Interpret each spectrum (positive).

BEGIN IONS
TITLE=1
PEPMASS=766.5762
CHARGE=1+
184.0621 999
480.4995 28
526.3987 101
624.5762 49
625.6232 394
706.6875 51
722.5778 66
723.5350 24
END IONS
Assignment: Ion formula probably C44H81NO7P+. A better scan would help confirm this. It comes off at 19.8 min.

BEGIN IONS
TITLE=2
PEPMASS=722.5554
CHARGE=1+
184.0447 180
185.1607 47
359.2806 375 C20H39O5+
364.2966 999
542.6324 45
598.5599 320
679.5391 50
704.6033 150
705.5637 117
END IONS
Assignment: A weak lead: HexCer 34:1;O2, C40H77NO8, [M+Na]+. This ion alone may not settle the call. It comes off at 19.3 min.

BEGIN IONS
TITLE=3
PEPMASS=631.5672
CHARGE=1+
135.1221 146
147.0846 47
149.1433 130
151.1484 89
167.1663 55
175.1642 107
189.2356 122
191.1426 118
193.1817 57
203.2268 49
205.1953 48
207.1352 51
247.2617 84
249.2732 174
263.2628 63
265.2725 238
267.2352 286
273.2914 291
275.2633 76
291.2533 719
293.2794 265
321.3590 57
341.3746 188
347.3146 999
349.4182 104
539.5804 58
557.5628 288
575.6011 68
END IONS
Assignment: Ion formula probably C41H75O4+. It comes off at 19.2 min.

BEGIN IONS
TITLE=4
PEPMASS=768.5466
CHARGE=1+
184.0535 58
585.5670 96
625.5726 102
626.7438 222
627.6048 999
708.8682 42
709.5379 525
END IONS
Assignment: The ion is C43H77NO8P+. The selected precursor is its M+2 isotope peak. It comes off at 19.5 min.

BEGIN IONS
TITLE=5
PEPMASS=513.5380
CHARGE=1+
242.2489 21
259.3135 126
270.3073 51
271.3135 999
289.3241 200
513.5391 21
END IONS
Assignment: Reads as inorganic or metal-containing ion. A better scan would help confirm this. It comes off at 20.0 min.

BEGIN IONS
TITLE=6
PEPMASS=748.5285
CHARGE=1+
184.0440 211
185.0290 51
359.2466 276 C22H33NO3+•
390.3053 999
549.4562 20
690.3194 69
730.5376 148
END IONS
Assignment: Ion formula probably C43H75NO7P+. It comes off at 19.2 min.

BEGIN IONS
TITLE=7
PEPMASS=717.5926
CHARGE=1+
184.0367 999 C4H11NO5P+
185.0429 165
575.5627 38
576.6550 71
577.5698 429 C37H73N2O2+
594.6064 55
700.5877 133
END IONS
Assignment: Likely formula C40H81N2O6P ([M+H]+, ion C40H82N2O6P+). A better scan would help confirm this. It comes off at 19.6 min.

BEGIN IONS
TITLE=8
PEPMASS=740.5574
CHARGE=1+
146.9823 713 C2H5NaO4P+
237.2220 28
535.5103 601 C35H67O3+
557.4922 262 C35H66NaO3+
681.4853 999 C37H71NaO7P+ (C3H9N lost)
740.5585 111 C40H80NNaO7P+ precursor
END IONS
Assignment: A weak lead: PC O-32:1, C40H80NO7P, [M+Na]+. It comes off at 20.0 min.

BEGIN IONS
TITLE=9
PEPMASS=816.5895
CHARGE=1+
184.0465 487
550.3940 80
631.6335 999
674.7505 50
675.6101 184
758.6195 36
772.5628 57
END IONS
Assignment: Ion formula probably C48H83NO7P+. A better scan would help confirm this. It comes off at 19.5 min.

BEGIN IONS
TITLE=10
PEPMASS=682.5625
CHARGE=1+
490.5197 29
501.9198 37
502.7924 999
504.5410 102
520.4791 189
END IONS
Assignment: Reads as inorganic or metal-containing ion. It comes off at 19.2 min.

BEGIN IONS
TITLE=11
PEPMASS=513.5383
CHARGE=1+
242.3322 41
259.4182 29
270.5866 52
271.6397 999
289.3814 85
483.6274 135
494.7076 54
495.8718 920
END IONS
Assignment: Reads as inorganic or metal-containing ion. A better scan would help confirm this. It comes off at 19.8 min.

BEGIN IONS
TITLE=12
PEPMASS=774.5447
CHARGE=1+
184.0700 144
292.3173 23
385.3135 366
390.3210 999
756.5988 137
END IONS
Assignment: Ion formula probably C45H77NO7P+. A better scan would help confirm this. It comes off at 20.0 min.

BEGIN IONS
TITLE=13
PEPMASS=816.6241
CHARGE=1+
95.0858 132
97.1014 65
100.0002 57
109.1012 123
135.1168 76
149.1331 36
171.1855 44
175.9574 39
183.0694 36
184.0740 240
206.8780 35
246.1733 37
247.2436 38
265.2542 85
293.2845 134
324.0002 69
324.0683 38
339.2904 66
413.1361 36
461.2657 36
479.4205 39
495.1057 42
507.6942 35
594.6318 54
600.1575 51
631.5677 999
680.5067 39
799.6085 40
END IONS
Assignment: Fragments with one fitting formula: 135.1168 C10H15+, 109.1012 C8H13+, 97.1014 C7H13+, 95.0858 C7H11+. No formula scored well. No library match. It comes off at 19.3 min.

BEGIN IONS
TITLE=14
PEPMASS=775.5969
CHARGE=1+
146.9823 999
184.0739 31
225.2220 27
272.2975 20
474.2986 49 C24H45NO6P+
570.5493 425
592.5312 626 C37H70NO4+
716.5241 213 C39H75NO8P+ (C3H9N lost)
775.5981 82 C42H84N2O8P+ precursor
END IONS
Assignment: The ion is C42H84N2O8P+. A better scan would help confirm this. It comes off at 19.6 min.

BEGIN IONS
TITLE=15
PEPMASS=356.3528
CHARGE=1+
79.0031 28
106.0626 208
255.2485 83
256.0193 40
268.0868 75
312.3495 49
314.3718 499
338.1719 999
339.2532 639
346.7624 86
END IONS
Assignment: Ion formula probably C22H46NO2+. Much of the strong signal is not assigned to this ion. It comes off at 19.4 min.

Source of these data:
Organism or sample type: Homo sapiens
MS platform: LTQ Orbitrap Velos
Sample: strain: HEK293T; treatment: viral protein orf9b plasmid; material: cells; time: 48 h
Data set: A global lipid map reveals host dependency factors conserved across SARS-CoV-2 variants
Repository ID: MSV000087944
